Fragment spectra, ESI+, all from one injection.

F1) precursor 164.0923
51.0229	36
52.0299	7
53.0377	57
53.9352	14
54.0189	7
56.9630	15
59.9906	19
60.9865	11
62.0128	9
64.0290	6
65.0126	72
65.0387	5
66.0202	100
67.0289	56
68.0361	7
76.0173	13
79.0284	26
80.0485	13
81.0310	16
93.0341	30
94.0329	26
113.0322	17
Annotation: Tentative composition C7H10N5+. RT = 0.7 min.
Structure candidates for C7H10N5 [M]+, most likely first: 3,9-dimethyladenine, Cn1cnc2c(N)nc[n+](C)c21, p=0.10; something else, p=0.90

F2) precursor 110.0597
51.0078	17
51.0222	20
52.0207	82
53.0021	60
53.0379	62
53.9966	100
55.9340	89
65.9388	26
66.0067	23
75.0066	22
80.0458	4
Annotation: Precursor loses C4H8 to 53.9966. Ion C6H8NO+, likely [M+H]+ of C6H7NO; structure open. Some main peaks are unassigned, so the spectrum may be mixed. RT = 0.5 min

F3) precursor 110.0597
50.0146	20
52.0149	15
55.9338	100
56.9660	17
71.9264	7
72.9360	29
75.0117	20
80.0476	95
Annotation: Ion C6H8NO+, likely [M+H]+ of C6H7NO; structure open. Some main peaks are unassigned, so the spectrum may be mixed. RT = 0.5 min

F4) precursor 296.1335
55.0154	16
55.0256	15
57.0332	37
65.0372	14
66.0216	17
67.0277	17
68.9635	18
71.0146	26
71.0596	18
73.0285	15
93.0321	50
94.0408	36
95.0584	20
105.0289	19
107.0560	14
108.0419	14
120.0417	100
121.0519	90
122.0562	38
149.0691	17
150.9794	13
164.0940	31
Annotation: Likely N6,N6-Dimethyladenosine, CN(C)c1ncnc2c1ncn2C1OC(CO)C(O)C1O (C12H17N5O4, [M+H]+). RT = 0.7 min.
Structure candidates for C12H17N5O4 [M+H]+, most likely first: N6,N6-Dimethyladenosine, CN(C)c1ncnc2c1ncn2C1OC(CO)C(O)C1O, p=0.74; something else, p=0.26

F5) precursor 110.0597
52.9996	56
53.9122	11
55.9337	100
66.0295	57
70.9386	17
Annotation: Tentative composition C6H8NO+. Some main peaks are unassigned, so the spectrum may be mixed. RT = 0.5 min

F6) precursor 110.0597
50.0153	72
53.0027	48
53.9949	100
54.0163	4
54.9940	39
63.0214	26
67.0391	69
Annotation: Tentative composition C6H8NO+. Some main peaks are unassigned, so the spectrum may be mixed. RT = 0.5 min

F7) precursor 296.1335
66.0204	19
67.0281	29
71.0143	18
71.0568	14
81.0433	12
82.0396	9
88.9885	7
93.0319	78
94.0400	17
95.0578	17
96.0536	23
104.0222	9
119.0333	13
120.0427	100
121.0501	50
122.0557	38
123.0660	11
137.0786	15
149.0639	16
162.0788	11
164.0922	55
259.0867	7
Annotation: Precursor loses C5H8O4 to 164.0922. Likely N6,N6-Dimethyladenosine, CN(C)c1ncnc2c1ncn2C1OC(CO)C(O)C1O (C12H17N5O4, [M+H]+). RT = 0.7 min.
Structure candidates for C12H17N5O4 [M+H]+, most likely first: N6,N6-Dimethyladenosine, CN(C)c1ncnc2c1ncn2C1OC(CO)C(O)C1O, p=0.75; something else, p=0.25

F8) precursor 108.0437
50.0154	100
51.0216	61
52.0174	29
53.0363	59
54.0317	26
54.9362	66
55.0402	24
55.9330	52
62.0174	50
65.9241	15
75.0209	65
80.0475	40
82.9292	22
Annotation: Tentative composition C6H6NO+. Some main peaks are unassigned, so the spectrum may be mixed. RT = 0.5 min

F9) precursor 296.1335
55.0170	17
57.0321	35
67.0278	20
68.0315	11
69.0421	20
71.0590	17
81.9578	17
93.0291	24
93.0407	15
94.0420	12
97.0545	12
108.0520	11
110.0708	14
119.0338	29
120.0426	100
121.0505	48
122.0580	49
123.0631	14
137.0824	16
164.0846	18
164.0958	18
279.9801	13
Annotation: Likely N6,N6-Dimethyladenosine, CN(C)c1ncnc2c1ncn2C1OC(CO)C(O)C1O (C12H17N5O4, [M+H]+). RT = 0.7 min.
Structure candidates for C12H17N5O4 [M+H]+, most likely first: N6,N6-Dimethyladenosine, CN(C)c1ncnc2c1ncn2C1OC(CO)C(O)C1O, p=0.80; something else, p=0.20

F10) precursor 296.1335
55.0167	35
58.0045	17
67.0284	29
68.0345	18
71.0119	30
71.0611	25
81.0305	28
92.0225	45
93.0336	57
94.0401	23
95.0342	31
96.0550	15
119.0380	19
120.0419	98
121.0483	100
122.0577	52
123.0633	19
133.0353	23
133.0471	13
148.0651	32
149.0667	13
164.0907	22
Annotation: Precursor loses C5H8O4 to 164.0907. Likely N6,N6-Dimethyladenosine, CN(C)c1ncnc2c1ncn2C1OC(CO)C(O)C1O (C12H17N5O4, [M+H]+). RT = 0.7 min.
Structure candidates for C12H17N5O4 [M+H]+, most likely first: N6,N6-Dimethyladenosine, CN(C)c1ncnc2c1ncn2C1OC(CO)C(O)C1O, p=0.74; something else, p=0.26

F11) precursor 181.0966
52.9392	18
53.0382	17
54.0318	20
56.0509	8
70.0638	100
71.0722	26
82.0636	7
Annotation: The ion is C9H13N2O2+. This scan alone may not settle the call. RT = 0.6 min

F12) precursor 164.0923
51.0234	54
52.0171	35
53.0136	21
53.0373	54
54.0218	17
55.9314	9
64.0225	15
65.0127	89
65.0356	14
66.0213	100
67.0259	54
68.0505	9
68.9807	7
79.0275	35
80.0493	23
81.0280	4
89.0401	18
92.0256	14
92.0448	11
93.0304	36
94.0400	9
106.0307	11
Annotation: Tentatively 6-dimethylaminopurine, CN(C)c1ncnc2nc[nH]c12 (C7H9N5, [M+H]+). RT = 0.7 min.
Structure candidates for C7H9N5 [M+H]+, most likely first: 6-dimethylaminopurine, CN(C)c1ncnc2nc[nH]c12, p=0.54; something else, p=0.46

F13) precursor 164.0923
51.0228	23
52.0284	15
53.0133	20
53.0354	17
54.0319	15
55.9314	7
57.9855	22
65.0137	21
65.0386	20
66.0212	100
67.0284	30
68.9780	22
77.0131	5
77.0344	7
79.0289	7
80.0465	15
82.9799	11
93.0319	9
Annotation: Tentatively 6-dimethylaminopurine, CN(C)c1ncnc2nc[nH]c12 (C7H9N5, [M+H]+). RT = 0.7 min.
Structure candidates for C7H9N5 [M+H]+, most likely first: 6-dimethylaminopurine, CN(C)c1ncnc2nc[nH]c12, p=0.51; something else, p=0.49

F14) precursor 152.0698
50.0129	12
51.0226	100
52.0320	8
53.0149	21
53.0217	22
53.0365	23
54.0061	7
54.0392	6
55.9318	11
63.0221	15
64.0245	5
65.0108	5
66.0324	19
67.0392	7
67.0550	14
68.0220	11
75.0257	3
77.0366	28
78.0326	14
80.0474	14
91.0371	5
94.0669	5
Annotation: Ion C8H10NO2+, likely [M+H]+ of C8H9NO2; structure open. RT = 0.5 min

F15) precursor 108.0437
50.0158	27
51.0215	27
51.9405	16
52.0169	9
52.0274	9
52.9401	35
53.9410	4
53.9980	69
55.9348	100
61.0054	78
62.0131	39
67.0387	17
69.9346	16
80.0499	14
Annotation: Precursor loses CO to 80.0499. The ion is C6H6NO+. This scan alone may not settle the call. Some main peaks are unassigned, so the spectrum may be mixed. RT = 0.4 min

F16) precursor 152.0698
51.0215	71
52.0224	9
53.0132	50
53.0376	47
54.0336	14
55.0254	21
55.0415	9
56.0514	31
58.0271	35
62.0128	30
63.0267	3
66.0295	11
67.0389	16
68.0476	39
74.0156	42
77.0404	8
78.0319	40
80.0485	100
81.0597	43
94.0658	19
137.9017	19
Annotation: Ion C8H10NO2+, likely [M+H]+ of C8H9NO2; structure open. RT = 0.5 min

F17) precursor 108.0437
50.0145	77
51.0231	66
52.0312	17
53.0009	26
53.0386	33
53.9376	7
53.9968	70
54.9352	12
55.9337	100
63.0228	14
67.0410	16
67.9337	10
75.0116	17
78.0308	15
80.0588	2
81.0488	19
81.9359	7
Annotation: Precursor loses CH3NO to 63.0228. Ion C6H6NO+, likely [M+H]+ of C6H5NO; structure open. RT = 0.4 min

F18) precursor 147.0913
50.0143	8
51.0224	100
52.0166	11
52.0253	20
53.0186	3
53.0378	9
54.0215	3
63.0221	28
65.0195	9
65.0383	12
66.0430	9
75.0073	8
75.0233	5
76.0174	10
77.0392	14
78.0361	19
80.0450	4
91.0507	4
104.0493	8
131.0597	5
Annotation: Tentatively Dimethylbenzimidazole, Cc1cc2nc[nH]c2cc1C (C9H10N2, [M+H]+). RT = 0.7 min.
Structure candidates for C9H10N2 [M+H]+, most likely first: Dimethylbenzimidazole, Cc1cc2nc[nH]c2cc1C, p=0.51; 1,3-Dimethylpyrrolo[1,2-a]pyrazine, Cc1cn2cccc2c(C)n1, p=0.06; 3,4-Dimethylpyrrolo[1,2-a]pyrazine, Cc1ncc2cccn2c1C, p=0.05; something else, p=0.38

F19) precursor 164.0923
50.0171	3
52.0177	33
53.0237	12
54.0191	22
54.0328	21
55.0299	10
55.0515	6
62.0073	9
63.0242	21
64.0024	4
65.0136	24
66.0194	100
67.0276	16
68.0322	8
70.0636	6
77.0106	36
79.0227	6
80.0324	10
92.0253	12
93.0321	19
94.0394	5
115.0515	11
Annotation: The ion is C7H10N5+. This scan alone may not settle the call. Some main peaks are unassigned, so the spectrum may be mixed. RT = 0.7 min

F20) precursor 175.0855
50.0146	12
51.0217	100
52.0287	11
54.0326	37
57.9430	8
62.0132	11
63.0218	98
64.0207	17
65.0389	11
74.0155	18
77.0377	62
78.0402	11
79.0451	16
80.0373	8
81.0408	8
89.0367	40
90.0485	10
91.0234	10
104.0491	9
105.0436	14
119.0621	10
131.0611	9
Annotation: Ion C10H11N2O+, likely [M+H]+ of C10H10N2O; structure open. This scan alone may not settle the call. RT = 0.7 min

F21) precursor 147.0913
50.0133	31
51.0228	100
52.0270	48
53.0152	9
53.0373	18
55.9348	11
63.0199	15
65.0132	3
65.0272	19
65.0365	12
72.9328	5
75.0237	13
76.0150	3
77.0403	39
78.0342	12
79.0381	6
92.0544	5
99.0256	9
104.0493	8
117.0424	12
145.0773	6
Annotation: Ion C9H11N2+, likely [M+H]+ of C9H10N2; structure open. This scan alone may not settle the call. RT = 0.7 min.
Structure candidates for C9H10N2 [M+H]+, most likely first: Dimethylbenzimidazole, Cc1cc2nc[nH]c2cc1C, p=0.26; 4,5-dimethyl-1H-benzimidazole, Cc1ccc2[nH]cnc2c1C, p=0.05; 2,6-dimethyl-1H-benzimidazole, Cc1ccc2nc(C)[nH]c2c1, p=0.04; something else, p=0.65

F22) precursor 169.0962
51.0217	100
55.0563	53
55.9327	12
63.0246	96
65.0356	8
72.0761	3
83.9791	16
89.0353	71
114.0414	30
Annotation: Tentative composition C8H13N2O2+. RT = 0.7 min.
Structure candidates for C8H12N2O2 [M+H]+, most likely first: 4-amino-6-(2-aminoethyl)benzene-1,3-diol, NCCc1cc(N)c(O)cc1O, p=0.16; O-[[3-(aminooxymethyl)phenyl]methyl]hydroxylamine, NOCc1cccc(CON)c1, p=0.04; something else, p=0.80

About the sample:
Species: Antarctic bacteria
Acquired on: Agilent QTOF
Preparation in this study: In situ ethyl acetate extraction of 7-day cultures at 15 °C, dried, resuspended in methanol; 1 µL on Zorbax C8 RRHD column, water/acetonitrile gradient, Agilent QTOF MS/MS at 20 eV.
This injection: medium: YES; treatment: lipopolysaccharide (LPS)
Dataset: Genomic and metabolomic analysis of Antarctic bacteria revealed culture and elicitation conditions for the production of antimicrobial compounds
